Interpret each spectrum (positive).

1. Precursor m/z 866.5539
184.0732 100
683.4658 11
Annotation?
Likely multiply charged ion. This ion alone may not settle the call. RT 263 s. CE 30.

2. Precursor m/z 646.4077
505.3880 100 C31H53O5+
184.0733 26 C5H15NO4P+
165.0913 23 C10H13O2+
85.0285 19 C4H5O2+
123.0802 14 C8H11O+
239.1272 12 C13H19O4+
95.0857 11 C7H11+
395.3147 10 C24H43O4+
380.7991 9
317.0766 9
Annotation?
Ion formula probably C33H61NO9P+. Likely class: Glycerophospholipids. RT 262 s. CE 30.

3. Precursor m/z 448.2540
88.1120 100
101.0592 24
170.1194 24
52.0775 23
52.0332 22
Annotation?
Low-mass fragments fit 101.0592 C5H9O2+, 88.1120 C5H14N+. No confident formula. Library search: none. The spectrum may be mixed. RT 262 s. CE 30.

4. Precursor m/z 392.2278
149.0232 100 C8H5O3+
88.1120 70
150.0266 62
113.0592 42 C6H9O2+
99.0444 37 C5H7O2+
97.0651 33 C6H9O+
115.0751 26 C6H11O2+
103.9431 23
123.0800 22 C8H11O+
What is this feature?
Ion formula probably C18H34NO8+. The spectrum may be mixed. RT 263 s. CE 30.

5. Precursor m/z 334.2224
113.0595 100 C6H9O2+
97.0649 98 C6H9O+
169.0854 60 C9H13O3+
101.0594 54 C5H9O2+
115.0758 35 C6H11O2+
226.1506 34
99.0439 33 C5H7O2+
234.1130 31
Which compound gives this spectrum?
C16H32NO6+; most likely C16H28O6 as [M+NH4]+. No structure assigned. The spectrum may be mixed. RT 262 s. CE 30.

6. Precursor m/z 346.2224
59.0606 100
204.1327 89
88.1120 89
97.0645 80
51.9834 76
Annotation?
The ion is C17H32NO6+. This scan alone may not settle the call. Some main peaks are unassigned, so the spectrum may be mixed. RT 261 s. CE 30.

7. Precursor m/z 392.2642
149.0235 100 C8H5O3+
150.0271 52
97.0649 33 C6H9O+
123.0806 28 C8H11O+
113.0590 26 C6H9O2+
88.1114 24 C5H14N+
84.8804 23
206.9283 23
280.9877 21
Best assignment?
Ion formula probably C19H38NO7+. This ion alone may not settle the call. The spectrum may be mixed. RT 262 s. CE 30.

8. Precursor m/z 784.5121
184.0731 100 C5H15NO4P+
What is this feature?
Tentatively the lipid PC 34:5;O2 (C42H74NO10P, [M+H]+). RT 261 s. CE 30.

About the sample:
Sample origin: Caenorhabditis elegans
Instrument: Thermo Orbitrap ID-X Tribrid
Sample metadata: material: whole worms (day 1 adults); genotype: wild type; method: positive mode lipidomics, C18; medium: NGM plates with OP50, 51 mM NaCl; time: day 1 adult; sample source: C.Elegans tissue
Data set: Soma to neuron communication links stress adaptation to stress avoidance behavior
